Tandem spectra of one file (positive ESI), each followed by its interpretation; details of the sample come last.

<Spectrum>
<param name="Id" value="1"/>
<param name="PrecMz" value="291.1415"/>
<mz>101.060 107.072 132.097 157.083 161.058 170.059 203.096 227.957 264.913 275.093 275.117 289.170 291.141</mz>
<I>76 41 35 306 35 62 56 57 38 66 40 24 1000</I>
<annotation>"C5H9O2+" "C4H11O3+" "" "C6H14NaO3+" "" "" "" "" "" "" "" "" "precursor"</annotation>
</Spectrum>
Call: Ion C11H24NaO7+, likely [M+Na]+ of C11H24O7; structure open. This ion alone may not settle the call. (p = 0.89). Retention time: 53 s.

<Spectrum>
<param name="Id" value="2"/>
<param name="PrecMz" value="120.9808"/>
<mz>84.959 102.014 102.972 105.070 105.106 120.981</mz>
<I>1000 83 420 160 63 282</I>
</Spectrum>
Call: Reads as inorganic or metal-containing ion. This scan alone may not settle the call. (p = 0.77). Retention time: 54 s.

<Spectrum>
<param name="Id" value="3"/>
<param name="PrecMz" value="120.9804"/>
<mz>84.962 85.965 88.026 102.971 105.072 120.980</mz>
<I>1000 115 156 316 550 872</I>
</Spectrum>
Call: Reads as inorganic or metal-containing ion. This scan alone may not settle the call. (p = 0.75). Retention time: 55 s.

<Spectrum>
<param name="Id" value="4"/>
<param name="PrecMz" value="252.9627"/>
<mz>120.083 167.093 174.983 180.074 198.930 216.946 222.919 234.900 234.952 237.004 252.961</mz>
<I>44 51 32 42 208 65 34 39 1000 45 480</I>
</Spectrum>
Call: Reads as inorganic or metal-containing ion. (p = 0.80). Retention time: 56 s.

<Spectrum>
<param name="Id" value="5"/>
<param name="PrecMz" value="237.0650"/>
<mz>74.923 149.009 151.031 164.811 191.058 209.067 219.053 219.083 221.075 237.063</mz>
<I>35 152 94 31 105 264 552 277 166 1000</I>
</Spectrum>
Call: Mass differences fit H2O to 219.053, CH2O2 to 191.058. No confident formula. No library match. Retention time: 53 s.

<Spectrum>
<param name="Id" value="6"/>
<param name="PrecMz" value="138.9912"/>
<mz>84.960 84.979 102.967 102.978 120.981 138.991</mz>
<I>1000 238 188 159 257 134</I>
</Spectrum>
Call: Likely calcium adduct ion: CaCH7O5+. This scan alone may not settle the call. (p = 0.84). Retention time: 58 s.

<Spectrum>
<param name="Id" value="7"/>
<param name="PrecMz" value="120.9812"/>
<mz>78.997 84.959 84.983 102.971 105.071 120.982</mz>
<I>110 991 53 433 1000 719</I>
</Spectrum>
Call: Reads as inorganic or metal-containing ion. This scan alone may not settle the call. (p = 0.77). Retention time: 53 s.

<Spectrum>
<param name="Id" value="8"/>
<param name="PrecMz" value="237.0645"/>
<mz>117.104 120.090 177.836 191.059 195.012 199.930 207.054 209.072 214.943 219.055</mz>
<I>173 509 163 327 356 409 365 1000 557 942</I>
<annotation>"" "" "" "C13H7N2+ (loss of CH2O2)" "" "" "C13H7N2O+ (loss of CH2O)" "C13H9N2O+ (loss of CO)" "" ""</annotation>
</Spectrum>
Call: Best ion formula, uncertain: C14H9N2O2+. (p = 0.68). Retention time: 56 s.
Structure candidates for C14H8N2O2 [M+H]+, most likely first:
- 10-hydroxycanthin-6-one, O=c1ccc2nccc3c4cc(O)ccc4n1c23: 0.14
- 11-Hydroxycanthin-6-one, O=c1cccc2c1c1cc[nH]c3ccc(=O)n2c31: 0.03
- 9-Hydroxycanthin-6-one, O=c1ccc2c3cc[nH]c4ccc(=O)n(c2c1)c43: 0.03
- other: 0.80

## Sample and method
Species: Homo sapiens
MS platform: maXis
Preparation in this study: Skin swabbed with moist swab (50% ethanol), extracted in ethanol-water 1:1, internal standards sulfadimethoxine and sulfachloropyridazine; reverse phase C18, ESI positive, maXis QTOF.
Material: facial skin swab
Method: C18 reverse phase, ESI positive, maXis
Clinical group: healthy
Extract: ethanol-water 1:1
Study: Shiseido skin samples
Keywords: skin, beauty products
Accession: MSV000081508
